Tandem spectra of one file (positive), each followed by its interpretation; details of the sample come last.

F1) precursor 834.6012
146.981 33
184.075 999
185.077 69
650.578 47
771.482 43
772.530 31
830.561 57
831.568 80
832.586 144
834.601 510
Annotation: Probably PC 40:6, C48H84NO8P, as [M+H]+. RT 335 s.

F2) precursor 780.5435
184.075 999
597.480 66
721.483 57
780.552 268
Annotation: Best ion formula, uncertain: C42H80NNaO8P+. Another ion of the same compound would help confirm this. RT 305 s.
Peak assignments: 721.483: C39H71NaO8P+ (C3H9N lost)

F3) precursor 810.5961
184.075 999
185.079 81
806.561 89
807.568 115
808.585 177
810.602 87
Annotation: C46H85NO8P+; most likely C46H84NO8P as [M+H]+. No structure assigned. A better scan would help confirm this. RT 328 s.

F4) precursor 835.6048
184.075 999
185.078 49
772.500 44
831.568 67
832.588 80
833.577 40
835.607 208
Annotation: Best ion formula, uncertain: C48H85NO8P+. The selected precursor is its M+1 isotope peak. RT 345 s.

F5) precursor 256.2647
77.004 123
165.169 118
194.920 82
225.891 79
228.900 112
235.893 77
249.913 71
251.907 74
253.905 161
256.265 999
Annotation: Best ion formula, uncertain: C16H34NO+. A better scan would help confirm this. RT 309 s.

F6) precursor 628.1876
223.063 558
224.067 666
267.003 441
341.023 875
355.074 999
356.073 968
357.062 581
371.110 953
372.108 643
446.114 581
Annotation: Best ion formula, uncertain: C27H34NO16+. RT 343 s.
Peak assignments: 446.114: C14H24NO15+ (C13H10O lost); 372.108: C19H18NO7+; 371.110: C20H19O7+; 357.062: C18H13O8+; 355.074: C8H19O15+

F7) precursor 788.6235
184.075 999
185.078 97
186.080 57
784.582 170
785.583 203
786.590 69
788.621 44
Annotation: A weak lead: PC 36:1, C44H86NO8P, [M+H]+. A better scan would help confirm this. RT 338 s.

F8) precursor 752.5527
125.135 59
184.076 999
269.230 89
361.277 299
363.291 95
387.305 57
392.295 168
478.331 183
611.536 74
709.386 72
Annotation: Best ion formula, uncertain: C43H79NO7P+. A better scan would help confirm this. RT 342 s.
Peak assignments: 611.536: C41H71O3+ (C2H8NO4P lost); 478.331: C24H49NO6P+; 363.291: C23H39O3+; 269.230: C20H29+; 184.076: C12H10NO+

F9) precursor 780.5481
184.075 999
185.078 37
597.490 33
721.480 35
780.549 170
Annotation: C44H79NO8P+; most likely C44H78NO8P as [M+H]+. No structure assigned. A better scan would help confirm this. RT 313 s.

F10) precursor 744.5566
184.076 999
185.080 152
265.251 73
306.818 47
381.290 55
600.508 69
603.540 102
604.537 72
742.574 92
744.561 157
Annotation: Best ion formula, uncertain: C41H79NO8P+. RT 338 s.
Peak assignments: 744.561: precursor; 603.540: C39H71O4+ (C2H8NO4P lost); 600.508: C35H71NO4P+ (C6H8O4 lost); 265.251: C18H33O+; 184.076: C12H10NO+

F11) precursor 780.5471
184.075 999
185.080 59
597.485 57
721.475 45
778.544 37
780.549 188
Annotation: Best ion formula, uncertain: C44H79NO8P+. A better scan would help confirm this. RT 311 s.
Peak assignments: 721.475: C41H70O8P+ (C3H9N lost)

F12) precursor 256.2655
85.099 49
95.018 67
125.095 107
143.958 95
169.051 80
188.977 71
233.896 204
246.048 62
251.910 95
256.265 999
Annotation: Best ion formula, uncertain: C16H34NO+. A better scan would help confirm this. RT 308 s.

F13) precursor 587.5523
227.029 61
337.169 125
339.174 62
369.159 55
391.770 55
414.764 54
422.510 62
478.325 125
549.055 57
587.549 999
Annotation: The ion is C36H72N2NaO2+. Another ion of the same compound would help confirm this. RT 318 s.

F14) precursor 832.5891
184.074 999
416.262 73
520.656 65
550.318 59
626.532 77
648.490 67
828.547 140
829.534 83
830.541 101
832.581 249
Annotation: Best ion formula, uncertain: C47H88KNO6P+. Another ion of the same compound would help confirm this. RT 302 s.

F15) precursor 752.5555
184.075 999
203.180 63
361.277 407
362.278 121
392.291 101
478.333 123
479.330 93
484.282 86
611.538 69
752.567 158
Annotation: Best ion formula, uncertain: C43H79NO7P+. RT 347 s.
Peak assignments: 752.567: precursor; 611.538: C41H71O3+ (C2H8NO4P lost); 484.282: C25H43NO6P+; 479.330: C28H48O4P+; 478.333: C24H49NO6P+; 203.180: C15H23+

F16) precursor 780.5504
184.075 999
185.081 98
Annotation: C44H79NO8P+; most likely C44H78NO8P as [M+H]+. No structure assigned. A better scan would help confirm this. RT 304 s.

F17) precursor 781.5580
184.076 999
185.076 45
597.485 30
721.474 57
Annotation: Probably PC 36:5, C44H78NO8P, as [M+H]+. The selected precursor is its M+1 isotope peak. RT 307 s.

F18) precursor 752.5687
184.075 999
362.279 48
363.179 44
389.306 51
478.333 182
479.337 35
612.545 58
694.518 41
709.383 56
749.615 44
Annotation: Best ion formula, uncertain: C43H79NO7P+. A better scan would help confirm this. RT 338 s.
Peak assignments: 694.518: C40H73NO6P+ (C3H6O lost); 612.545: C37H75NO3P+ (C6H4O4 lost); 478.333: C24H49NO6P+; 389.306: C25H41O3+; 362.279: C19H41NO3P+

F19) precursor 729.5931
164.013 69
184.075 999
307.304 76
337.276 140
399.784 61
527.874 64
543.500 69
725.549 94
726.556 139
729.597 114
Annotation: Best ion formula, uncertain: C41H82N2O6P+. RT 310 s.

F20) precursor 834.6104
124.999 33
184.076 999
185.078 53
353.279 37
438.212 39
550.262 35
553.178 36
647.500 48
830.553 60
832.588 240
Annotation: A weak lead: PC 40:6, C48H84NO8P, [M+H]+. A better scan would help confirm this. RT 320 s.
Peak assignments: 647.500: C36H72O7P+ (C12H13NO lost); 184.076: C12H10NO+

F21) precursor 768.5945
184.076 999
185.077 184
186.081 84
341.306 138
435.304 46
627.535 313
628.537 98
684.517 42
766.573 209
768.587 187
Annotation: Probably PC O-36:4, C44H82NO7P, as [M+H]+. A better scan would help confirm this. RT 340 s.
Peak assignments: 768.587: precursor; 684.517: C42H71NO4P+ (C2H12O3 lost); 627.535: C41H71O4+ (C3H12NO3P lost); 435.304: C26H44O3P+; 341.306: C21H41O3+; 184.076: C12H10NO+

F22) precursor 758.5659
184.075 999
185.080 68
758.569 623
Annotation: Probably PC 34:2, C42H80NO8P, as [M+H]+. A better scan would help confirm this. RT 297 s.

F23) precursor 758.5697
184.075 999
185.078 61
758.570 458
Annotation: A weak lead: PC 34:2, C42H80NO8P, [M+H]+. RT 298 s.

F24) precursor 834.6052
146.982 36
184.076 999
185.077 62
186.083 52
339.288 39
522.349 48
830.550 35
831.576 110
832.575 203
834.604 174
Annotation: Probably PC 40:6, C48H84NO8P, as [M+H]+. RT 329 s.
Peak assignments: 834.604: precursor; 184.076: C12H10NO+

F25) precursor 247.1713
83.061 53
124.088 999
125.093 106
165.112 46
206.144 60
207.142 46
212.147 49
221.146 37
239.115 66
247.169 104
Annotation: Best ion formula, uncertain: C16H23O2+. RT 341 s.

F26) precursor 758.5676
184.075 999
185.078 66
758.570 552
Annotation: A weak lead: PC 34:2, C42H80NO8P, [M+H]+. RT 315 s.

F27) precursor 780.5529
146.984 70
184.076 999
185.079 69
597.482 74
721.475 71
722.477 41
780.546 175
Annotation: Best ion formula, uncertain: C42H80NNaO8P+. RT 300 s.
Peak assignments: 780.546: precursor; 722.477: C38H70NNaO8P+ (C4H10 lost); 721.475: C39H71NaO8P+ (C3H9N lost); 146.984: C4H4O4P+

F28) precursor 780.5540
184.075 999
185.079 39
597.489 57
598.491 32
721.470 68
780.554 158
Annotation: Best ion formula, uncertain: C42H80NNaO8P+. Class: Glycerophospholipids. RT 308 s.
Peak assignments: 780.554: precursor; 721.470: C39H71NaO8P+ (C3H9N lost)

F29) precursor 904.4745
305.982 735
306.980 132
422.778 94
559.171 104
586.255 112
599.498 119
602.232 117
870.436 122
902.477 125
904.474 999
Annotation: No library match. No formula scored well. RT 332 s.

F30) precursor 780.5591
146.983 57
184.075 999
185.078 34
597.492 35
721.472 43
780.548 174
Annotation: Best ion formula, uncertain: C42H80NNaO8P+. Another ion of the same compound would help confirm this. RT 309 s.
Peak assignments: 780.548: precursor; 721.472: C39H71NaO8P+ (C3H9N lost)

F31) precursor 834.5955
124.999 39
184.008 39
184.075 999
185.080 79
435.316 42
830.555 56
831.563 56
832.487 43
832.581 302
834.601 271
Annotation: Probably PC 40:6, C48H84NO8P, as [M+H]+. RT 323 s.

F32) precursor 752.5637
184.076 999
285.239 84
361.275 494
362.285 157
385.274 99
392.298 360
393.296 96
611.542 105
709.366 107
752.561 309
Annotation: The ion is C43H79NO7P+. Class: Glycerophospholipids. A better scan would help confirm this. RT 346 s.
Peak assignments: 752.561: precursor; 611.542: C41H71O3+ (C2H8NO4P lost); 361.275: C23H37O3+

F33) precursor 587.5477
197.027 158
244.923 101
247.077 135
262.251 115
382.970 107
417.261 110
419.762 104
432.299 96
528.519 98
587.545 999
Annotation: Best ion formula, uncertain: C36H72N2NaO2+. Another ion of the same compound would help confirm this. RT 310 s.

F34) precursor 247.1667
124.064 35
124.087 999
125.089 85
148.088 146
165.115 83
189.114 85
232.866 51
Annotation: Best ion formula, uncertain: C12H19N6+. RT 349 s.
Peak assignments: 189.114: C10H13N4+ (C2H6N2 lost); 165.115: C8H13N4+ (C4H6N2 lost); 148.088: C8H10N3+ (C4H9N3 lost); 124.087: C6H10N3+ (C6H9N3 lost)

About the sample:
Species: Homo sapiens
Instrument: maXis
Preparation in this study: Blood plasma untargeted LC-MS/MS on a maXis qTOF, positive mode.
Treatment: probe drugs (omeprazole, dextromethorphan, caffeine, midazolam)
Clinical group: after antibiotics
Method: LC-MS/MS positive mode maXis
Time: 480 min after dosing
Material: blood plasma
Title: INN - Drug Metabolism Blood
